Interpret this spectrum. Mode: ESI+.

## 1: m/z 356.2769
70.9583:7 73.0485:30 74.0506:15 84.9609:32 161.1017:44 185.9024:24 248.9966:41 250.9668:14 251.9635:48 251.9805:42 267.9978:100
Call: Best ion formula, uncertain: C20H38NO4+. This scan alone may not settle the call. Much of the strong signal is not assigned to this ion. It comes off at 21.3 min.

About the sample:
Source given for the study: vinegar
Instrument: Agilent 5977B,  TripleTOF5600
Material: commercial vinegar
Dataset: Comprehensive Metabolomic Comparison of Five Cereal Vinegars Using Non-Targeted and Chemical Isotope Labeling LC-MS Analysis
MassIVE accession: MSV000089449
